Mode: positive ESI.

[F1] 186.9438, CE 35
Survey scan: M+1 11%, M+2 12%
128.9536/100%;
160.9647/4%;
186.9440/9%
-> Likely inorganic or metal-containing ion. Estimated probability 0.80. Retention time: 24.9 min.

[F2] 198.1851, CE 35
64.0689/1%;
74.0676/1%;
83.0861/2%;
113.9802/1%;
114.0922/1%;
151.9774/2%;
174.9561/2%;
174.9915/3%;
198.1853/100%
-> Ion formula probably C12H24NO+. Retention time: 24.8 min.

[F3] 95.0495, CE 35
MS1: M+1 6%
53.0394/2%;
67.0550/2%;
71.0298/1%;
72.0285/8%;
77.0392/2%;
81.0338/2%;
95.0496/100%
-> Losses from the precursor: H2O to 77.0392, CO to 67.0550, C2H2O to 53.0394. Low-mass fragments fit 81.0338 C5H5O+, 77.0392 C6H5+. Retention time: 24.8 min.

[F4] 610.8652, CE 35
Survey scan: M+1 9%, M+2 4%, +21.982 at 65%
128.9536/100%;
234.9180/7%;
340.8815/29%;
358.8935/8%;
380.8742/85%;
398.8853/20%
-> Likely inorganic or metal-containing ion. Estimated probability 0.80. Retention time: 24.8 min.

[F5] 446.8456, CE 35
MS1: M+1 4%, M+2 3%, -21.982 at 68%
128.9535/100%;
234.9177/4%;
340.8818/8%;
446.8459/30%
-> Likely inorganic or metal-containing ion. Estimated probability 0.80. Retention time: 24.8 min.

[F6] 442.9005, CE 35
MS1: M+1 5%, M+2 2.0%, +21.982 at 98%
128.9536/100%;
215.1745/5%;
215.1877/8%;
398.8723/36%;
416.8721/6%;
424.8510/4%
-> Likely inorganic or metal-containing ion. Estimated probability 0.80. Retention time: 24.8 min.

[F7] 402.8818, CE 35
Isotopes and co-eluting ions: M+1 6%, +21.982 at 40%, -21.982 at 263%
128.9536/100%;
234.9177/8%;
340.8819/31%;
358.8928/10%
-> Likely inorganic or metal-containing ion. Estimated probability 0.80. Retention time: 24.8 min.

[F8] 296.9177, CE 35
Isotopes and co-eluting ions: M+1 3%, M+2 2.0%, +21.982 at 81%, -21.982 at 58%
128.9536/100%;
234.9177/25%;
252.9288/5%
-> Likely inorganic or metal-containing ion. This scan alone may not settle the call. Estimated probability 0.78. Retention time: 24.8 min.

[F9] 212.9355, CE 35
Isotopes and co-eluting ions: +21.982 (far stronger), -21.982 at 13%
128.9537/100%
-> Likely inorganic or metal-containing ion. Estimated probability 0.65. Retention time: 24.8 min.

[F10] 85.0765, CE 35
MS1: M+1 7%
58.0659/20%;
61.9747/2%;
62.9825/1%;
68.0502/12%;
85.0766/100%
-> Ion C4H9N2+, likely [M+H]+ of C4H8N2; structure open. Estimated probability 0.82. Retention time: 24.8 min.
Peaks:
85.0766 C4H9N2+ precursor
68.0502 C4H6N+ loss of NH3
58.0659 C3H8N+ loss of HCN

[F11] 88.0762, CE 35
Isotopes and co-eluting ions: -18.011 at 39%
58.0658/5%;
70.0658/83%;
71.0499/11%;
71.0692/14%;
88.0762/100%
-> Losses from the precursor: NH3 to 71.0499, H2O to 70.0658. Low-mass fragments fit 71.0499 C4H7O+, 70.0658 C4H8N+. Often a marker: 70.0658 (proline immonium); isomers are possible. Retention time: 24.8 min.

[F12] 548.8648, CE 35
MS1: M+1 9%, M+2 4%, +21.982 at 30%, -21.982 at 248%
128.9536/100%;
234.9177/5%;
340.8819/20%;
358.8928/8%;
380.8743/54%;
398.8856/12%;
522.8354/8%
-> Likely inorganic or metal-containing ion. Estimated probability 0.80. Retention time: 24.8 min.

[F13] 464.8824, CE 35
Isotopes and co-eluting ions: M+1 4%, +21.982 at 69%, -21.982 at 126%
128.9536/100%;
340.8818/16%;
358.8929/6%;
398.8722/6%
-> Likely inorganic or metal-containing ion. Estimated probability 0.80. Retention time: 24.8 min.

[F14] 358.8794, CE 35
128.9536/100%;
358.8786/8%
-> Likely inorganic or metal-containing ion. Estimated probability 0.80. The spectrum may be mixed. Retention time: 24.8 min.

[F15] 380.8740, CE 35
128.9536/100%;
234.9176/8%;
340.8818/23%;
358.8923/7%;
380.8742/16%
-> Likely inorganic or metal-containing ion. Estimated probability 0.80. The spectrum may be mixed. Retention time: 24.8 min.

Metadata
Instrument: Q Exactive
Method: HILIC positive mode DDA
Run type: blank
Project: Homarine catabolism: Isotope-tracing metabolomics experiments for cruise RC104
